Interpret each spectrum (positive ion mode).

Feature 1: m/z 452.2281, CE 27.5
dominant (> 50 %) at m/z 207.102 [C12H15O3+], 161.060 [C10H9O2+].
major (15–50 %) at m/z 189.091 [C12H13O2+], 167.070 [C9H11O3+], 107.050 [C7H7O+], 163.075 [C10H11O2+], 209.081 [C11H13O4+], 181.086 [C10H13O3+], 191.070 [C11H11O3+], 161.096 [C11H13O+], 103.055 [C8H7+], 361.165 [C20H25O6+ (C3H9NO2 lost)], 149.060 [C9H9O2+], 131.049 [C9H7O+], 177.055 [C10H9O3+], 91.055 [C7H7+], 121.065 [C8H9O+].
minor (4–15 %) at m/z 192.078 [C11H12O3+•], 180.078 [C10H12O3+•], 137.060 [C8H9O2+], 106.042, 132.057.
Interpretation: Likely formula C23H30O8 ([M+NH4]+, ion C23H34NO8+). Confidence 0.71.

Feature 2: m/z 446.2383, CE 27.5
dominant (> 50 %) at m/z 177.091 [C11H13O2+].
major (15–50 %) at m/z 95.050 [C6H7O+], 149.096 [C10H13O+], 249.149 [C15H21O3+ (C6H15NO6 lost)], 121.102 [C9H13+], 67.055 [C5H7+], 131.086 [C10H11+].
minor (4–15 %) at m/z 81.071 [C6H9+], 93.071 [C7H9+], 231.138 [C15H19O2+], 107.086 [C8H11+], 105.071 [C8H9+], 267.159 [C15H23O4+ (C6H13NO5 lost)], 91.055 [C7H7+], 71.050 [C4H7O+], 69.034 [C4H5O+], 97.029 [C5H5O2+], 55.019 [C3H3O+], 85.029 [C4H5O2+], 121.065 [C8H9O+], 100.113, 79.055 [C6H7+].
Interpretation: Ion formula probably C21H36NO9+. Confidence 0.83.

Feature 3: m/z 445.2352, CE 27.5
dominant (> 50 %) at m/z 333.242 [C21H33O3+ (CH5O4P lost)], 113.000 [CH6O4P+], 81.071 [C6H9+].
major (15–50 %) at m/z 105.070 [C8H9+], 93.070 [C7H9+], 131.086 [C10H11+], 91.055 [C7H7+], 119.086 [C9H11+], 79.055 [C6H7+], 67.055 [C5H7+], 241.195 [C18H25+], 259.206 [C18H27O+ (C4H11O6P lost)], 133.101 [C10H13+], 107.086 [C8H11+], 95.086 [C7H11+], 117.070 [C9H9+], 121.101 [C9H13+], 161.133 [C12H17+], 143.085 [C11H11+], 145.102 [C11H13+], 147.117 [C11H15+], 129.070 [C10H9+].
Interpretation: Likely formula C22H37O7P ([M+H]+, ion C22H38O7P+). Confidence 0.82.
Candidates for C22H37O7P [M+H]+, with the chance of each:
  CCC=CCC=CCC=CCC=CCCCCC(=O)OCC(O)COP(=O)(O)OC (in silico), p=0.08
  CCC=CCC=CCC=CCC=CCCCCC(=O)OC(CO)COP(=O)(O)OC (in silico), p=0.03
  something else, p=0.89

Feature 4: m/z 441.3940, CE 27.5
dominant (> 50 %) at m/z 441.394 [C27H53O4+ precursor], 69.071 [C5H9+], 57.071 [C4H9+], 55.055 [C4H7+].
major (15–50 %) at m/z 83.086 [C6H11+], 71.086 [C5H11+], 81.071 [C6H9+], 95.086 [C7H11+], 97.102 [C7H13+], 67.055 [C5H7+], 57.034 [C3H5O+], 85.102 [C6H13+], 109.102 [C8H13+].
minor (4–15 %) at m/z 121.101 [C9H13+], 93.070 [C7H9+], 423.384 [C27H51O3+ (H2O lost)], 349.348 [C24H45O+ (C3H8O3 lost)], 135.117 [C10H15+], 107.086 [C8H11+], 111.117 [C8H15+], 97.065 [C6H9O+], 149.133 [C11H17+].
Interpretation: A weak lead: MG 24:1, C27H52O4, [M+H]+. Confidence 0.59.

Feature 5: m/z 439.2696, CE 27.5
dominant (> 50 %) at m/z 67.055 [C5H7+], 109.102 [C8H13+], 439.270 [C24H39O7+ precursor].
major (15–50 %) at m/z 211.133 [C12H19O3+], 81.071 [C6H9+], 81.034 [C5H5O+], 193.123 [C12H17O2+], 91.055 [C7H7+], 83.086 [C6H11+], 173.118 [C9H17O3+], 79.055 [C6H7+], 119.086 [C9H11+].
minor (4–15 %) at m/z 85.029 [C4H5O2+], 55.055 [C4H7+], 105.070 [C8H9+], 95.050 [C6H7O+], 95.086 [C7H11+], 147.117 [C11H15+], 93.070 [C7H9+], 111.081 [C7H11O+], 175.112 [C12H15O+], 57.034 [C3H5O+].
Interpretation: Likely formula C24H38O7 ([M+H]+, ion C24H39O7+). Confidence 0.75.

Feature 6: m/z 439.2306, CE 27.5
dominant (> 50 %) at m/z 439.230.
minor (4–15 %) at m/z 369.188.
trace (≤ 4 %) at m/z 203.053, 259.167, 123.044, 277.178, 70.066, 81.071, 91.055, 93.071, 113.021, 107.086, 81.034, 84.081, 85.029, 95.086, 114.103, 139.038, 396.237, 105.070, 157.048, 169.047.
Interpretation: Neutral losses: C6H10O5 to 277.178, C6H12O6 to 259.167. Small ions: 123.044 C7H7O2+, 114.103 C5H12N3+, 107.086 C8H11+, 105.070 C8H9+, 95.086 C7H11+, 84.081 C5H10N+, 81.071 C6H9+.

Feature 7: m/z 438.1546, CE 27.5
dominant (> 50 %) at m/z 154.050 [C7H8NO3+].
major (15–50 %) at m/z 84.045 [C4H6NO+], 189.033, 86.991 [C3H3OS+], 215.049.
minor (4–15 %) at m/z 86.007 [C3H4NS+], 291.102 [C11H19N2O5S+ (C5H9NO4 lost)], 143.027 [C5H7N2OS+], 130.050 [C5H8NO3+], 112.022 [C5H6NS+], 85.011 [C4H5S+], 76.022 [C2H6NS+], 97.065 [C6H9O+], 116.017 [C4H6NOS+], 142.032 [C6H8NOS+], 217.065, 136.039 [C7H6NO2+], 102.038 [C4H8NS+], 58.996 [C2H3S+], 69.034 [C4H5O+], 287.070 [C11H15N2O5S+ (C5H13NO4 lost)], 74.007 [C2H4NS+].
Interpretation: Likely formula C16H27N3O9S ([M+H]+, ion C16H28N3O9S+). Confidence 0.73.

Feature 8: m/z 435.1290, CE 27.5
dominant (> 50 %) at m/z 107.050 [C7H7O+], 71.050 [C4H7O+], 85.029 [C4H5O2+], 69.034 [C4H5O+].
major (15–50 %) at m/z 181.050 [C9H9O4+], 153.128 [C10H17O+], 195.030 [C9H7O5+], 233.081 [C13H13O4+], 153.018 [C7H5O4+], 167.070 [C9H11O3+], 263.055 [C13H11O6+ (C8H12O4 lost)], 165.018 [C8H5O4+], 129.055 [C6H9O3+], 135.044 [C8H7O2+], 245.045 [C13H9O5+ (C8H14O5 lost)], 57.034 [C3H5O+], 239.070, 173.024, 255.064, 285.076 [C16H13O5+ (C5H10O5 lost)], 123.045 [C7H7O2+].
minor (4–15 %) at m/z 313.071 [C17H13O6+ (C4H10O4 lost)].
Interpretation: Tentatively Engeletin, CC1OC(OC2C(=O)c3c(O)cc(O)cc3OC2c2ccc(O)cc2)C(O)C(O)C1O or a related isomer (C21H22O10, [M+H]+). Confidence 0.50.
Candidates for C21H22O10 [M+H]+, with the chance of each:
  Engeletin, CC1OC(OC2C(=O)c3c(O)cc(O)cc3OC2c2ccc(O)cc2)C(O)C(O)C1O, p=0.13
  something else, p=0.87

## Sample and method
Study organism: Saraca dives
Mass spectrometer: Q Exactive
Project: Reference metabolome of Saraca dives, several tissues, redundant spectra removed
